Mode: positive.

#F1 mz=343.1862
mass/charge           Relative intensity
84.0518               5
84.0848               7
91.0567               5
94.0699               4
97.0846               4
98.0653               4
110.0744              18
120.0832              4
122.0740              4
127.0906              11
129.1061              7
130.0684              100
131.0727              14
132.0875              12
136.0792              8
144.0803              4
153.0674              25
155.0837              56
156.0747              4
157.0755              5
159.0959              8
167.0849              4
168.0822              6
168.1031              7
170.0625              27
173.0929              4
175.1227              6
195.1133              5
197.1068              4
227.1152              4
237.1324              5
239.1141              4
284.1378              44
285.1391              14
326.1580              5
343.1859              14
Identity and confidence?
Ion formula probably C17H23N6O2+. A better scan would help confirm this. Much of the strong signal is not assigned to this ion. RT 2.6 min.

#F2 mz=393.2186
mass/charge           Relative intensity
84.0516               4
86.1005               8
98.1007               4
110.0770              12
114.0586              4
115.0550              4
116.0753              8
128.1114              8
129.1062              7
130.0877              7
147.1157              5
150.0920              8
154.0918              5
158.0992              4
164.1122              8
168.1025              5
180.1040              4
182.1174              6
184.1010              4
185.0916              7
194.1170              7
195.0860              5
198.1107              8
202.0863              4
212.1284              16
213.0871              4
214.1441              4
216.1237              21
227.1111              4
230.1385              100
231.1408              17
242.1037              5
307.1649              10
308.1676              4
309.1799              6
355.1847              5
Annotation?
Likely formula C17H32N2O8 ([M+H]+, ion C17H33N2O8+). Likely class: Carboxylic acids and derivatives. A better scan would help confirm this. RT 2.6 min.
Fragment ions: m/z 150.0920 C9H12NO+ | m/z 168.1025 C9H14NO2+ | m/z 182.1174 C10H16NO2+ | m/z 185.0916 C8H13N2O3+ | m/z 194.1170 C11H16NO2+ (loss of C6H17NO6) | m/z 195.0860 C7H15O6+ (loss of C10H18N2O2) | m/z 202.0863 C12H12NO2+ (loss of C5H21NO6) | m/z 212.1284 C11H18NO3+ (loss of C6H15NO5) | m/z 214.1441 C11H20NO3+ (loss of C6H13NO5) | m/z 216.1237 C10H18NO4+ (loss of C7H15NO4) | m/z 230.1385 C11H20NO4+ (loss of C6H13NO4) | m/z 307.1649 C16H23N2O4+ (loss of CH10O4)

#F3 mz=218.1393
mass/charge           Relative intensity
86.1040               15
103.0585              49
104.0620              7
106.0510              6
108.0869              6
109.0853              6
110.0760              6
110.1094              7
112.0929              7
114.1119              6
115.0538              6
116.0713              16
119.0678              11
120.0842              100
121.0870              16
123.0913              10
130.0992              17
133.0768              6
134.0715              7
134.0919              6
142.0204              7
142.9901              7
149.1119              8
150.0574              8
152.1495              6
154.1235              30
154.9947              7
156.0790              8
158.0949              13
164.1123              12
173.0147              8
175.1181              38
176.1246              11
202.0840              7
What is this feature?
Small ions: 154.1235 C9H16NO+, 134.0715 C7H8N3+, 133.0768 C8H9N2+, 123.0913 C7H11N2+, 116.0713 C5H10NO2+. RT 2.6 min.

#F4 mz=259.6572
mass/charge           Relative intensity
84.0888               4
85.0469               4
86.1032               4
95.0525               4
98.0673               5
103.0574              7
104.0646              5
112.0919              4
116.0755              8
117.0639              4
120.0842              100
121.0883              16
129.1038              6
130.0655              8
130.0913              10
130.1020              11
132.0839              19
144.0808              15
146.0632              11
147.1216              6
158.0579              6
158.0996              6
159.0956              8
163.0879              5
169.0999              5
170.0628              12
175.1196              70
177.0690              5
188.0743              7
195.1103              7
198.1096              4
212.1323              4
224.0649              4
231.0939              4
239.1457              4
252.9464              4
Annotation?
No annotation. RT 2.6 min.

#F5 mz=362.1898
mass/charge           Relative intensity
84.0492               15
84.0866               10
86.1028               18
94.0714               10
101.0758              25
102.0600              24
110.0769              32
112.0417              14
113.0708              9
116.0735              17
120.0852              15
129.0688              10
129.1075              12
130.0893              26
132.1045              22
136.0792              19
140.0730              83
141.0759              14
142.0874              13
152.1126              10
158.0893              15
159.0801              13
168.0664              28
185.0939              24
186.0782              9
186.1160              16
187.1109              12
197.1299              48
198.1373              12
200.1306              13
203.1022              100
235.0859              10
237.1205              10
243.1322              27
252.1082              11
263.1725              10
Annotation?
The ion is C15H28N3O7+. A better scan would help confirm this. RT 2.6 min.

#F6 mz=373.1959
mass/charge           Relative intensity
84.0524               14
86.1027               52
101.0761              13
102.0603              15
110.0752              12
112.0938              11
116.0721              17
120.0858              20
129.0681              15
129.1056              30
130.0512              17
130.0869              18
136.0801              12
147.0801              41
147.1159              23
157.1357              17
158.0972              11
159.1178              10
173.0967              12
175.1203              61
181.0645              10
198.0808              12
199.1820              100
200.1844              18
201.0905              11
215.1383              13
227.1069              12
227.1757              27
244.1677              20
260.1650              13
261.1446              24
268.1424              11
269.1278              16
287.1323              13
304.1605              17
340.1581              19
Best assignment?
Small ions: 158.0972 C11H12N+, 130.0869 C6H12NO2+. RT 2.6 min.

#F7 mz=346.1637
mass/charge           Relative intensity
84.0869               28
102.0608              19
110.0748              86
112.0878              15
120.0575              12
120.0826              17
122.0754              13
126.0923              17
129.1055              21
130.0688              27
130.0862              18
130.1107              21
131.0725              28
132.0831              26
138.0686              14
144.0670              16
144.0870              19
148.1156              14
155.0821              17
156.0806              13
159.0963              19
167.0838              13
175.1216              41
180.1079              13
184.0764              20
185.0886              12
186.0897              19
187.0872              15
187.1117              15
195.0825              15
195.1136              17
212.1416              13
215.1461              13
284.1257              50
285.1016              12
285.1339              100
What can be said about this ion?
Small ions: 156.0806 C11H10N+, 155.0821 C7H11N2O2+. RT 2.6 min.

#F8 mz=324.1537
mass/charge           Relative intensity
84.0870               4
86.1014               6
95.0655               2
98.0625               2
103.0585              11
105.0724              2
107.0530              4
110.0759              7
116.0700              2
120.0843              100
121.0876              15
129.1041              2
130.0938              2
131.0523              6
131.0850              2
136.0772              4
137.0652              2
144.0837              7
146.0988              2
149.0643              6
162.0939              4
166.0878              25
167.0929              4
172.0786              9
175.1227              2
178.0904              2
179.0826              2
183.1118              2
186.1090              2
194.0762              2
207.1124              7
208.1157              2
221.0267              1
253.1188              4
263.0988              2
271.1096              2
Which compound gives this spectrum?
Ion formula probably C15H22N3O5+. A better scan would help confirm this. Much of the strong signal is not assigned to this ion. RT 2.6 min.

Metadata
Organism: Mus musculus
Acquired on: maXis 4G
Study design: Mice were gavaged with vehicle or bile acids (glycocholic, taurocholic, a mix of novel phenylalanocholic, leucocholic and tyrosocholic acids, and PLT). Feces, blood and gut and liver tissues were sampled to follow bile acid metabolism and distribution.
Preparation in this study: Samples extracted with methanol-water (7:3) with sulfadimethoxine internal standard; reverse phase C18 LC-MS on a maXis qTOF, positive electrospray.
Sample: treatment: PLT bile acid gavage; extract: methanol-water (7:3); material: caecum
Data set: Bile acids gavage experiment
